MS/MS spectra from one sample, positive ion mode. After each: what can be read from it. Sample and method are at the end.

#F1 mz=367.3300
367.333 999 C22H43N2O2+ (precursor)
351.309 56
350.306 757 C22H40NO2+ (loss of NH3)
332.295 53 C22H38NO+ (loss of H2O + NH3)
121.101 43 C9H13+
109.101 55 C8H13+
95.086 81 C7H11+
81.070 72 C6H9+
72.081 591 C4H10N+
70.065 59 C4H8N+
Identity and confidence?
Tentatively the lipid FA 18:2;O amide of putrescine (C22H42N2O2, [M+H]+). (p = 0.71). Retention time: 289 s.

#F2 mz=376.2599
376.260 999 C21H34N3O3+ (precursor)
358.249 10 C21H32N3O2+ (loss of H2O)
335.192 7
303.189 7
302.186 150 C17H24N3O2+ (loss of C4H10O)
293.184 79
292.202 58 C16H26N3O2+ (loss of C5H8O)
275.175 35 C16H23N2O2+
219.113 7 C12H15N2O2+
218.129 20 C12H16N3O+
210.114 8 C11H16NO3+
209.129 73 C11H17N2O2+
126.055 18 C6H8NO2+
125.071 6 C6H9N2O+
83.086 7 C6H11+
57.070 110 C4H9+
Annotation?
Likely CC(C)(C)C(=O)Nc1cc(NC(=O)C(C)(C)C)cc(NC(=O)C(C)(C)C)c1 (C21H33N3O3, [M+H]+). Likely class: Benzene and substituted derivatives. (p = 0.74). Retention time: 316 s.
Structure candidates for C21H33N3O3 [M+H]+, most likely first: CC(C)(C)C(=O)Nc1cc(NC(=O)C(C)(C)C)cc(NC(=O)C(C)(C)C)c1, p=0.74; other, p=0.26

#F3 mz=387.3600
387.359 527 C22H47N2O3+ (precursor)
370.353 107
369.348 889 C22H45N2O2+ (loss of H2O)
353.325 121
352.322 999 C22H42NO2+ (loss of H2O + NH3)
334.310 66 C22H40NO+ (loss of 2 H2O + NH3)
109.101 53 C8H13+
95.086 95 C7H11+
81.070 72 C6H9+
72.081 649 C4H10N+
Identity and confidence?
Best ion formula, uncertain: C22H47N2O3+. (p = 0.75). Retention time: 309 s.

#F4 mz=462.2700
462.267 604 C26H40NO4S+ (precursor)
337.253 658 C24H33O+
319.242 372 C24H31+
241.195 59 C18H25+
227.180 125 C17H23+
227.143 279 C16H19O+
225.164 119 C17H21+
213.164 180 C16H21+
211.148 110 C16H19+
209.132 315 C16H17+
208.064 252 C7H14NO4S+
199.147 196 C15H19+
185.132 68 C14H17+
161.133 67 C12H17+
159.117 180 C12H15+
157.102 59 C12H13+
145.102 67 C11H13+
133.101 65 C10H13+
126.022 999 C2H8NO3S+
107.086 125 C8H11+
95.086 68 C7H11+
81.070 61 C6H9+
Which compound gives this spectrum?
Best ion formula, uncertain: C26H40NO4S+. (p = 0.64). Retention time: 314 s.

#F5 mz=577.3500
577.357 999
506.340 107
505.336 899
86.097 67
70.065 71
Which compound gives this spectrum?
Low-mass fragments fit 86.097 C5H12N+, 70.065 C4H8N+. Retention time: 294 s.

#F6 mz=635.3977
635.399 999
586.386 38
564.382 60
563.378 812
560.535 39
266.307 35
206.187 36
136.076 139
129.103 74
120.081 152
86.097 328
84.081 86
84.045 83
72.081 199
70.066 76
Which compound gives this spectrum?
Low-mass fragments fit 136.076 C8H10NO+, 129.103 C6H13N2O+, 120.081 C8H10N+, 86.097 C5H12N+, 84.081 C5H10N+, 84.045 C4H6NO+, 72.081 C4H10N+, 70.066 C4H8N+. Retention time: 313 s.

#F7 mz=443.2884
443.289 999 C26H39N2O4+ (precursor)
153.100 18
144.102 18 C7H14NO2+
97.101 17 C7H13+
95.086 17 C7H11+
86.032 25
85.029 366 C4H5O2+
83.086 26 C6H11+
81.070 16 C6H9+
69.070 21 C5H9+
60.081 60 C3H10N+
What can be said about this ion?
Best ion formula, uncertain: C26H39N2O4+. This scan alone may not settle the call. (p = 0.87). Retention time: 313 s.

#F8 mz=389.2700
389.270 999 C24H37O4+ (precursor)
371.259 350 C24H35O3+ (loss of H2O)
353.248 684 C24H33O2+ (loss of 2 H2O)
335.237 373 C24H31O+ (loss of 3 H2O)
197.132 134 C15H17+
177.127 131 C12H17O+
175.112 157 C12H15O+
171.117 108 C13H15+
159.117 262 C12H15+
157.101 290 C12H13+
147.117 183 C11H15+
145.101 211 C11H13+
135.117 205 C10H15+
133.101 193 C10H13+
131.086 158 C10H11+
121.101 127 C9H13+
119.086 122 C9H11+
107.086 186 C8H11+
105.070 141 C8H9+
95.086 261 C7H11+
93.070 145 C7H9+
81.070 259 C6H9+
Identity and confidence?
Likely CC(CCC(=O)O)C1CCC2C3C(O)C(O)C4CC(O)CCC4(C)C3CC(O)C12C or a close isomer (C24H40O6, [M+H-2H2O]+). Likely class: Steroids and steroid derivatives. (p = 0.81). Retention time: 290 s.
Structure candidates, most likely first: 3beta,7alpha,12alpha-Trihydroxychol-5-en-24-oic Acid, CC(CCC(=O)O)C1CCC2C3C(O)C=C4CC(O)CCC4(C)C3CC(O)C12C as [M+H-H2O]+, p=0.11; CC(CCC(=O)O)C1CCC2C3C(O)C(O)C4CC(O)CCC4(C)C3CC(O)C12C as [M+H-2H2O]+, p=0.05; CC(CCC(=O)O)C1CCC2C3C(=O)C(O)C4CC(O)CCC4(C)C3CCC12C as [M+H-H2O]+, p=0.04; other, p=0.80

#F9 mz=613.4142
131.070 850 C6H11O3+
117.091 80 C6H13O2+
103.076 157 C5H11O2+
86.097 82
72.081 43
59.050 999 C3H7O+
Annotation?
Best ion formula, uncertain: C30H61O12+. Another ion of the same compound would help confirm this. (p = 0.79). Retention time: 315 s.

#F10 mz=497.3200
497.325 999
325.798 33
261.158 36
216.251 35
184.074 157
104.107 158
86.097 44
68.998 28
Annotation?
Low-mass fragments fit 104.107 C5H14NO+, 86.097 C5H12N+. Retention time: 319 s.

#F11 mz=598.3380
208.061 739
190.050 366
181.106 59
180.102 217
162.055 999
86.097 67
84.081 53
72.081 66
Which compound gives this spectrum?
Low-mass fragments fit 86.097 C5H12N+, 84.081 C5H10N+, 72.081 C4H10N+. Retention time: 311 s.

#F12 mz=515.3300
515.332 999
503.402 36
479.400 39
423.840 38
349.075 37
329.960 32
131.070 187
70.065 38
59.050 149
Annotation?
Low-mass fragments fit 131.070 C6H11O3+, 70.065 C4H8N+, 59.050 C3H7O+. Ranked ion formulas (unconfirmed): C30H47N2O3S+ (52% of fragment height). Retention time: 295 s.

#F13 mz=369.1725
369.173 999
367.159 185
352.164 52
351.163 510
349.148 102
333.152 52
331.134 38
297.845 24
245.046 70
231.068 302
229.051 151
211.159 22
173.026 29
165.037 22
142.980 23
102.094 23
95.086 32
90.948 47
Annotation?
Reads as iron adduct ion (FeC18H33O4+). (p = 0.64). Retention time: 317 s.

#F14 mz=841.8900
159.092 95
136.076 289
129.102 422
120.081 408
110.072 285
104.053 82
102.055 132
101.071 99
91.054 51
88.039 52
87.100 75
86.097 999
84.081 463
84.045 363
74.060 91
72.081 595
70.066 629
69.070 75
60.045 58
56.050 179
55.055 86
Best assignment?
Low-mass fragments fit 159.092 C10H11N2+, 136.076 C8H10NO+, 129.102 C6H13N2O+, 120.081 C8H10N+, 110.072 C5H8N3+, 102.055 C4H8NO2+, 101.071 C4H9N2O+, 91.054 C7H7+, 88.039 C3H6NO2+, 86.097 C5H12N+, 84.081 C5H10N+, 84.045 C4H6NO+, 74.060 C3H8NO+, 72.081 C4H10N+, 70.066 C4H8N+, 69.070 C5H9+, 60.045 C2H6NO+, 56.050 C3H6N+, 55.055 C4H7+. Retention time: 293 s.

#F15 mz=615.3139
615.315 95 C33H44N4NaO6+ (precursor)
325.153 305 C17H22N2NaO3+
314.156 68
313.152 999
202.084 736 C10H13NNaO2+
190.084 48 C9H13NNaO2+
146.058 99 C7H9NNaO+
86.097 85 C5H12N+
72.081 44 C4H10N+
Best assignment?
[M+Na]+ of C33H44N4O6; best candidate, uncertain: Urobilinogen, CCC1=C(C)C(Cc2[nH]c(Cc3[nH]c(CC4NC(=O)C(C)=C4CC)c(C)c3CCC(=O)O)c(CCC(=O)O)c2C)NC1=O. Likely class: Tetrapyrroles and derivatives. This scan alone may not settle the call. (p = 0.62). Retention time: 301 s.
Structure candidates for C33H44N4O6 [M+Na]+, most likely first: Urobilinogen, CCC1=C(C)C(Cc2[nH]c(Cc3[nH]c(CC4NC(=O)C(C)=C4CC)c(C)c3CCC(=O)O)c(CCC(=O)O)c2C)NC1=O, p=0.62; CCC1=C(C)C(Cc2[nH]c(Cc3[nH]c(CC4NC(=O)C(CC)=C4C)c(C)c3CCC(=O)O)c(CCC(=O)O)c2C)NC1=O, p=0.06; other, p=0.32

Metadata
Organism: Mus musculus
MS platform: Q Exactive
Study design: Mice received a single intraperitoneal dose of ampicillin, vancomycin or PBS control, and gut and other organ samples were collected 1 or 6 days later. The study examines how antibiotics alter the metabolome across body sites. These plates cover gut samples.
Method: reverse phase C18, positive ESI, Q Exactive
Extract: methanol-water (1:1)
Study: ABX 3D Mouse Plates 1-16
Accession: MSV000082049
